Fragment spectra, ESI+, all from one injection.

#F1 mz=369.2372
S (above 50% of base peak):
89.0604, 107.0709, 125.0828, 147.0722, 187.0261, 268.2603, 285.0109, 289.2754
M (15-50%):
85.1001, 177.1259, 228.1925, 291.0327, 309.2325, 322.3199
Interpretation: Low-mass fragments fit 89.0604 C4H9O2+, 85.1001 C6H13+. Elutes at 6.3 min.

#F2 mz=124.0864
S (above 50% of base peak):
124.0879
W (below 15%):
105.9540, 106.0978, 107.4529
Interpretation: Tentative composition C6H10N3+. This scan alone may not settle the call. Elutes at 6.4 min.

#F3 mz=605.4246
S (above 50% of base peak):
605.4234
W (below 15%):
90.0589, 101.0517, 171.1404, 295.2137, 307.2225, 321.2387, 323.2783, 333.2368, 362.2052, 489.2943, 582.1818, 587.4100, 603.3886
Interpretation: Ion formula C30H62NaO10+; adduct and structure open. Another ion of the same compound would help confirm this. Elutes at 6.7 min.

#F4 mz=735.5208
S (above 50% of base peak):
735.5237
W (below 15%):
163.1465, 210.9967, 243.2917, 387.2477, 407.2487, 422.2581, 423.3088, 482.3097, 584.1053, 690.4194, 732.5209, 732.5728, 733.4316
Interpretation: Tentative composition C37H76NaO12+. Another ion of the same compound would help confirm this. Elutes at 7.2 min.

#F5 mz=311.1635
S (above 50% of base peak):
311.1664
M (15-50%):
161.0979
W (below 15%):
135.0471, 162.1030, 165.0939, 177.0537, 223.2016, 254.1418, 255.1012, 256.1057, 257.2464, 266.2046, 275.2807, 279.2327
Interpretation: Ion formula C20H23O3+; adduct and structure open. Elutes at 7.2 min.

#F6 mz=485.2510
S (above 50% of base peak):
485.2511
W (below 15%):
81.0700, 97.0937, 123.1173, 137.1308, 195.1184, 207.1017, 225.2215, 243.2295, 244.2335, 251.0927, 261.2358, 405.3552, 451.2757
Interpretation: Low-mass fragments fit 123.1173 C9H15+, 81.0700 C6H9+. Elutes at 7.3 min.

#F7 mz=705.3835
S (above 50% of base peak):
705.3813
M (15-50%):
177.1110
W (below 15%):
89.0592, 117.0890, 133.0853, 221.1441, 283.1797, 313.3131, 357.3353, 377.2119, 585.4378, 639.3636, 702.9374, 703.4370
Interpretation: Low-mass fragments fit 89.0592 C4H9O2+. Elutes at 7.6 min.

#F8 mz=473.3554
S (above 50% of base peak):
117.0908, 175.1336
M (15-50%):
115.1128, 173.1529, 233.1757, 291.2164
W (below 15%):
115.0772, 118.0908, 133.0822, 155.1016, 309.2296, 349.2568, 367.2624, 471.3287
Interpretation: Low-mass fragments fit 115.1128 C7H15O+. Elutes at 8.1 min.

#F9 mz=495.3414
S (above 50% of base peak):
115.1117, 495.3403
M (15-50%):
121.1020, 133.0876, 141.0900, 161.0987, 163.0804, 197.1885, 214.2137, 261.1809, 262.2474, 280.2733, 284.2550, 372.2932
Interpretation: Tentative composition C30H48NaO4+. Another ion of the same compound would help confirm this. Elutes at 8.2 min.

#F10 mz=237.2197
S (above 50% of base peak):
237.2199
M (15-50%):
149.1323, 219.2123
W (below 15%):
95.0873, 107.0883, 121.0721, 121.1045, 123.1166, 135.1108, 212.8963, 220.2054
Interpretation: Ion formula C16H29O+; adduct and structure open. Elutes at 8.2 min.

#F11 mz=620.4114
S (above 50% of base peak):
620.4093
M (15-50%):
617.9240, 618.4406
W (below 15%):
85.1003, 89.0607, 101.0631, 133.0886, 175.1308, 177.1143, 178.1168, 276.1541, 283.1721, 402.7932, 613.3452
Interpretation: Low-mass fragments fit 89.0607 C4H9O2+, 85.1003 C6H13+. Elutes at 8.3 min.

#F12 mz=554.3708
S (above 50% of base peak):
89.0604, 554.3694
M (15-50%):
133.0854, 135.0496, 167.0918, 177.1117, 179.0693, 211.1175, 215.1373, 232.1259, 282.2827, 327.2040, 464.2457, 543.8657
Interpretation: Tentative composition C30H52NO8+. The call may need more than this one scan. Elutes at 8.3 min.

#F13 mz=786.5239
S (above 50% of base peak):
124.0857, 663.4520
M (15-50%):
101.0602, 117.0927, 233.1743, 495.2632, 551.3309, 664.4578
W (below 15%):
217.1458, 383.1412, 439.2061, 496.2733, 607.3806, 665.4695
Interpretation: No annotation. Elutes at 9.1 min.

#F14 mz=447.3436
S (above 50% of base peak):
141.1646 [C10H21+], 149.0220 [C8H5O3+], 167.0331 [C8H7O4+]
M (15-50%):
81.0306, 113.0561, 201.1121 [C10H17O4+], 281.1140, 360.0217, 445.2382
W (below 15%):
173.1265, 275.1114, 307.1851, 429.2836, 445.3145
Interpretation: Ion formula C28H47O4+; adduct and structure open. This scan alone may not settle the call. Elutes at 9.3 min.

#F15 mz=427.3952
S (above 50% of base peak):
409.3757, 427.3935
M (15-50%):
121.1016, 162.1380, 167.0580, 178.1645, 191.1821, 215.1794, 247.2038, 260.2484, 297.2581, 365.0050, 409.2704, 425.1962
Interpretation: Ion formula C30H51O+; adduct and structure open. This scan alone may not settle the call. Elutes at 9.6 min.

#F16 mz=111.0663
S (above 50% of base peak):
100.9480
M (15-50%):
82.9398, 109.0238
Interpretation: Likely formula C4H6N4 ([M+H]+, ion C4H7N4+). Elutes at 9.9 min.

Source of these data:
Species: Homo sapiens
Acquired on: maXis
Preparation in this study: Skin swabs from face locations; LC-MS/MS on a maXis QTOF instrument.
Run details: material: facial skin swab; time: day 14, 0 hours after use; treatment: Colgate facial cleanser
Data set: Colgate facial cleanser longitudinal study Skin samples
